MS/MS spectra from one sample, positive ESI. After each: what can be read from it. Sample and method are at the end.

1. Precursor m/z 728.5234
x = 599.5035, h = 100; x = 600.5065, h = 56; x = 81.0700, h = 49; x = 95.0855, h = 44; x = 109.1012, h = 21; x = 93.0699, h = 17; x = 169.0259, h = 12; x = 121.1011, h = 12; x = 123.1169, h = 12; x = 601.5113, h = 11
Likely CCCCCC=CCC=CCCCCCCCC(=O)OCC(COP(=O)(O)OC)OC(=O)CCCCCCCC=CCC=CCCCCC or a close isomer (C40H71O8P, [M+NH4]+). Retention time: 405 s.
Assigned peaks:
599.5035 = C39H67O4+
169.0259 = C4H10O5P+
123.1169 = C9H15+
121.1011 = C9H13+
109.1012 = C8H13+
95.0855 = C7H11+
93.0699 = C7H9+
81.0700 = C6H9+
Structure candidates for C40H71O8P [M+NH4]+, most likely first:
CCCCCC=CCC=CCCCCCCCC(=O)OCC(COP(=O)(O)OC)OC(=O)CCCCCCCC=CCC=CCCCCC, p=0.72
CCC=CCC=CCC=CCCCCCCCCCC(=O)OC(COC(=O)CCCCCCCC=CCCCCCC)COP(=O)(O)OC, p=0.03
none of these, p=0.25

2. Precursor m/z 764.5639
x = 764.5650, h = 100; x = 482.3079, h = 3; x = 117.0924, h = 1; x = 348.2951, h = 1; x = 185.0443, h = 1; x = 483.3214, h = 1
Probably HexCer 36:2;O3, C42H79NO9, as [M+Na]+. This scan alone may not settle the call. Retention time: 407 s.
Assigned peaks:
764.5650 = C42H79NNaO9+ (precursor)
483.3214 = C26H45NO7+•
482.3079 = C24H45NNaO7+
185.0443 = C8H9O5+

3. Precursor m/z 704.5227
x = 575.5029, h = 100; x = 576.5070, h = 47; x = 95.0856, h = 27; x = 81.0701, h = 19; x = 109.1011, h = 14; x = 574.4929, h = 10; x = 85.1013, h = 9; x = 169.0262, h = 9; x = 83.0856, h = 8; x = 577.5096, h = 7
C38H75NO8P+; most likely C38H71O8P as [M+NH4]+. No structure assigned. Class: Glycerophospholipids. Retention time: 407 s.
Assigned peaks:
575.5029 = C37H67O4+
574.4929 = C33H69NO4P+
169.0262 = C4H10O5P+
109.1011 = C8H13+
95.0856 = C7H11+
85.1013 = C6H13+
83.0856 = C6H11+
81.0701 = C6H9+
Structure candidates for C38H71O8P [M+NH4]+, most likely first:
CCCCCC=CCC=CCCCCCCCC(=O)OC(COC(=O)CCCCCCCCCCCCCCC)COP(=O)(O)OC, p=0.30
CCCCCC=CCC=CCCCCCCCC(=O)OCC(COP(=O)(O)OC)OC(=O)CCCCCCCCCCCCCCC (in silico), p=0.04
none of these, p=0.66

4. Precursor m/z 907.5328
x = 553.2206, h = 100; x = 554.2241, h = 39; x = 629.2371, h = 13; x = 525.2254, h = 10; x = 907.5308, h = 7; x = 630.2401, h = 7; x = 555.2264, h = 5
Ion formula probably C55H72N4NaO6+. Retention time: 407 s.
Structure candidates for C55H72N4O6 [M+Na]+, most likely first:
Pheophytin-b, C=Cc1c(C)c2cc3nc(c4c5[nH]c(cc6nc(cc1[nH]2)C(C=O)=C6CC)c(C)c5C(=O)C4C(=O)OC)C(CCC(=O)OCC=C(C)CCCC(C)CCCC(C)CCCC(C)C)C3C, p=0.13
none of these, p=0.87

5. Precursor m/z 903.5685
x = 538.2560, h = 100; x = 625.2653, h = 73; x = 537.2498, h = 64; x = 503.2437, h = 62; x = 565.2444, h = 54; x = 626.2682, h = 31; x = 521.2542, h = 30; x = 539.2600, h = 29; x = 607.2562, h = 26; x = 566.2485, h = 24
C55H75N4O7+; most likely C55H74N4O7 as [M+H]+. No structure assigned. Class: Tetrapyrroles and derivatives. This scan alone may not settle the call. Retention time: 409 s.
Assigned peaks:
625.2653 = C35H37N4O7+
607.2562 = C35H35N4O6+
565.2444 = C33H33N4O5+
537.2498 = C32H33N4O4+
Structure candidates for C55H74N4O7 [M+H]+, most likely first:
C=Cc1c(C)c2cc3nc(c4c5nc(cc6[nH]c(cc1[nH]2)c(C)c6CC)C(C)=C5C(=O)OC4(O)C(=O)OC)C(CCC(=O)OCC=C(C)CCCC(C)CCCC(C)CCCC(C)C)C3C, p=0.09
CCC1=C(C)C2=NC1=CC1=C(C)C3=C(O)C(O)(C(=O)OC)C(=C4NC(=CC5=NC(=C2)C(C(C)=O)=C5C)C(C)C4CCC(=O)OCC=C(C)CCCC(C)CCCC(C)CCCC(C)C)C3=N1, p=0.05
none of these, p=0.86

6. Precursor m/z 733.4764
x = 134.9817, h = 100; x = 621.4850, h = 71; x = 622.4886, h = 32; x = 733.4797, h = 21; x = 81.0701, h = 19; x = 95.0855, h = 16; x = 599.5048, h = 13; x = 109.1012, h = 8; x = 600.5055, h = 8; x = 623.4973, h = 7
Tentatively CCCCCC=CCC=CCCCCCCCC(=O)OCC(COP(=O)(O)OC)OC(=O)CCCCCCCC=CCC=CCCCCC or a related isomer (C40H71O8P, [M+Na]+). This scan alone may not settle the call. Retention time: 410 s.
Assigned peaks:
733.4797 = C40H71NaO8P+ (precursor)
599.5048 = C39H67O4+
134.9817 = CH5NaO4P+
109.1012 = C8H13+
95.0855 = C7H11+
81.0701 = C6H9+
Structure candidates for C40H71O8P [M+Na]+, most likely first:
CCCCCC=CCC=CCCCCCCCC(=O)OCC(COP(=O)(O)OC)OC(=O)CCCCCCCC=CCC=CCCCCC, p=0.57
CCC=CCC=CCC=CCCCCCCCCCC(=O)OC(COC(=O)CCCCCCCC=CCCCCCC)COP(=O)(O)OC, p=0.03
none of these, p=0.40

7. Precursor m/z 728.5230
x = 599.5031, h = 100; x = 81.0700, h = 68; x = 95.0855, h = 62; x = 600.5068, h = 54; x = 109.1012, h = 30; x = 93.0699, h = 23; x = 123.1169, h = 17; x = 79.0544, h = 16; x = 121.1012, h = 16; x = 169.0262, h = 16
Likely CCCCCC=CCC=CCCCCCCCC(=O)OCC(COP(=O)(O)OC)OC(=O)CCCCCCCC=CCC=CCCCCC or a close isomer (C40H71O8P, [M+NH4]+). Retention time: 411 s.
Assigned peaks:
599.5031 = C39H67O4+
169.0262 = C4H10O5P+
123.1169 = C9H15+
121.1012 = C9H13+
109.1012 = C8H13+
95.0855 = C7H11+
93.0699 = C7H9+
81.0700 = C6H9+
79.0544 = C6H7+
Structure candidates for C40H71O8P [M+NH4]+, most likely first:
CCCCCC=CCC=CCCCCCCCC(=O)OCC(COP(=O)(O)OC)OC(=O)CCCCCCCC=CCC=CCCCCC, p=0.72
CCC=CCC=CCC=CCCCCCCCCCC(=O)OC(COC(=O)CCCCCCCC=CCCCCCC)COP(=O)(O)OC, p=0.03
none of these, p=0.25

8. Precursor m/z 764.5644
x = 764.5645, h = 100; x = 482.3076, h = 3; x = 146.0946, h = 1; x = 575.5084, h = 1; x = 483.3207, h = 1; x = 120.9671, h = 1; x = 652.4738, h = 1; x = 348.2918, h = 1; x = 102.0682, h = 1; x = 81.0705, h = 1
Probably HexCer 36:2;O3, C42H79NO9, as [M+Na]+. This scan alone may not settle the call. Retention time: 412 s.
Assigned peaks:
764.5645 = C42H79NNaO9+ (precursor)
652.4738 = C35H67NNaO8+
575.5084 = C40H65NO+•
483.3207 = C26H45NO7+•
482.3076 = C24H45NNaO7+
146.0946 = C8H13NNa+
81.0705 = C6H9+

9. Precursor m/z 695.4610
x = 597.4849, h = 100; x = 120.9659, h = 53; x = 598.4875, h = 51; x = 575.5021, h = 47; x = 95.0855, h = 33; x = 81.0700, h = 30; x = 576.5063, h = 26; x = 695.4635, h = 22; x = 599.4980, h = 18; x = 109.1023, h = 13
C37H69NaO8P+; most likely C37H69O8P as [M+Na]+. No structure assigned. Class: Glycerophospholipids. Retention time: 412 s.
Assigned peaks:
695.4635 = C37H69NaO8P+ (precursor)
599.4980 = C37H68NaO4+
597.4849 = C37H66NaO4+
575.5021 = C35H68NaO4+
95.0855 = C7H11+
81.0700 = C6H9+

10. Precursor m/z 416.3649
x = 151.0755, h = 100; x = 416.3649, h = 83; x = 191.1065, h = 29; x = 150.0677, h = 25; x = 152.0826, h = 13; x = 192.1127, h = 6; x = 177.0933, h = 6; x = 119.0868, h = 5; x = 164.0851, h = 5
Tentative formulas, best first: C24H51NO2P+ (score 0.16, explains 66%). Retention time: 414 s.

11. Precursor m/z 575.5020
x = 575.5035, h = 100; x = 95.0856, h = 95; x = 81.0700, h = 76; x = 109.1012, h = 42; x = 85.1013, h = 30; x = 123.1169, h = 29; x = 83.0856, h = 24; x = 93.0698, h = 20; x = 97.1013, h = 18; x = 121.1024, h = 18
Tentative formulas, best first: C37H67O4+ (score 0.72, explains 70%). The first would be C37H66O4 as [M+H]+. Assuming C37H67O4+: fragments: 123.1169 C9H15+, 109.1012 C8H13+, 97.1013 C7H13+, 95.0856 C7H11+, 93.0698 C7H9+, 85.1013 C6H13+, 83.0856 C6H11+, 81.0700 C6H9+. Retention time: 416 s.

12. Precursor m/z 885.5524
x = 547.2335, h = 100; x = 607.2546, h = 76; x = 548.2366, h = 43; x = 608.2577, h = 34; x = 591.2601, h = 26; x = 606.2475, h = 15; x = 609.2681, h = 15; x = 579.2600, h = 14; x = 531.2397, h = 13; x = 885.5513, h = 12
C55H73N4O6+; most likely C55H72N4O6 as [M+H]+. No structure assigned. Class: Tetrapyrroles and derivatives. Retention time: 417 s.
Assigned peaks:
885.5513 = C55H73N4O6+ (precursor)
609.2681 = C35H37N4O6+
607.2546 = C35H35N4O6+
606.2475 = C35H34N4O6+•
591.2601 = C35H35N4O5+
579.2600 = C34H35N4O5+
547.2335 = C33H31N4O4+
531.2397 = C33H31N4O3+
Structure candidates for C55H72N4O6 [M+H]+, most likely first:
C=CC1=C(C)C2=NC1=CC1=NC(=C(CC)C1=CO)C=c1[nH]c3c(c1C)C(=O)C(C(=O)OC)C=3C1=NC(=C2)C(C)C1CCC(=O)OCC=C(C)CCCC(C)CCCC(C)CCCC(C)C, p=0.30
C=CC1=C(C)C2=NC1=CC1=NC(=CC3=NC4=C(C5=NC(=C2)C(C)C5CCC(=O)OCC=C(C)CCCC(C)CCCC(C)CCCC(C)C)C(O)(C(=O)OC)C(=O)C4=C3C)C(CC)=C1C, p=0.07
C=CC1=C2C=C3N=C(C=c4[nH]c5c(c4C)C(=O)C(C(=O)OC)C=5C4=NC(=CC(=N2)C1=CO)C(C)C4CCC(=O)OCC=C(C)CCCC(C)CCCC(C)CCCC(C)C)C(CC)=C3C, p=0.04
none of these, p=0.59

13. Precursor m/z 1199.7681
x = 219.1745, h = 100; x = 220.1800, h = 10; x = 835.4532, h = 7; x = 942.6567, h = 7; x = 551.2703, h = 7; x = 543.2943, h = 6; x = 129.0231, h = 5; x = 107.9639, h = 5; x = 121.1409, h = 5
[M+Na]+ of C73H108O12, probably Antioxidant 1010, CC(C)(C)c1cc(CCC(=O)OCC(COC(=O)CCc2cc(C(C)(C)C)c(O)c(C(C)(C)C)c2)(COC(=O)CCc2cc(C(C)(C)C)c(O)c(C(C)(C)C)c2)COC(=O)CCc2cc(C(C)(C)C)c(O)c(C(C)(C)C)c2)cc(C(C)(C)C)c1O. This scan alone may not settle the call. Retention time: 417 s.
Assigned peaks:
219.1745 = C15H23O+ (piece *Cc1cc(C(C)(C)C)c(O)c(C(C)(C)C)c1)
Structure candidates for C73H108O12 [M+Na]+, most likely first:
Antioxidant 1010, CC(C)(C)c1cc(CCC(=O)OCC(COC(=O)CCc2cc(C(C)(C)C)c(O)c(C(C)(C)C)c2)(COC(=O)CCc2cc(C(C)(C)C)c(O)c(C(C)(C)C)c2)COC(=O)CCc2cc(C(C)(C)C)c(O)c(C(C)(C)C)c2)cc(C(C)(C)C)c1O, p=0.88
none of these, p=0.12

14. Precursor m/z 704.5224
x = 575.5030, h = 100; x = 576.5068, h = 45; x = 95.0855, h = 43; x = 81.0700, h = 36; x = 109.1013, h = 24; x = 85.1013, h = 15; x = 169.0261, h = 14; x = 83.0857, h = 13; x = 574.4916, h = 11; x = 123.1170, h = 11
C38H75NO8P+; most likely C38H71O8P as [M+NH4]+. No structure assigned. Class: Glycerophospholipids. Retention time: 418 s.
Assigned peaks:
575.5030 = C37H67O4+
169.0261 = C4H10O5P+
123.1170 = C9H15+
109.1013 = C8H13+
95.0855 = C7H11+
85.1013 = C6H13+
83.0857 = C6H11+
81.0700 = C6H9+
Structure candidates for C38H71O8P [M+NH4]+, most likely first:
CCCCCC=CCC=CCCCCCCCC(=O)OC(COC(=O)CCCCCCCCCCCCCCC)COP(=O)(O)OC, p=0.30
CCCCCC=CCC=CCCCCCCCC(=O)OCC(COP(=O)(O)OC)OC(=O)CCCCCCCCCCCCCCC (in silico), p=0.04
none of these, p=0.66

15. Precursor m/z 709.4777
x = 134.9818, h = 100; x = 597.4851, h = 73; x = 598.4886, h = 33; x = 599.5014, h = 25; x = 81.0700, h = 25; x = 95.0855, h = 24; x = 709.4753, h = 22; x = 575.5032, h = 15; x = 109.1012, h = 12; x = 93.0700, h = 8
C38H71NaO8P+; most likely C38H71O8P as [M+Na]+. No structure assigned. Class: Glycerophospholipids. Retention time: 420 s.
Assigned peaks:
709.4753 = C38H71NaO8P+ (precursor)
599.5014 = C37H68NaO4+
134.9818 = CH5NaO4P+
109.1012 = C8H13+
95.0855 = C7H11+
93.0700 = C7H9+
81.0700 = C6H9+
Structure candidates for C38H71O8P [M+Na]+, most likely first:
CCCCCC=CCC=CCCCCCCCC(=O)OC(COC(=O)CCCCCCCCCCCCCCC)COP(=O)(O)OC, p=0.30
CCCC=CCC=CCCCCCCCC(=O)OC(COC(=O)CCCCCCCCCCCCCCCCC)COP(=O)(O)OC, p=0.07
none of these, p=0.63

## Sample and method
Organism: Zea mays
Instrument: Q-Exactive
Preparation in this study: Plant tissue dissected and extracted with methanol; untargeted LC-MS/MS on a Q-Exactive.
Extract: methanol
Material: corn plant tissue
Treatment: untreated control
Study: Corn-Bacillus Interaction V
Repository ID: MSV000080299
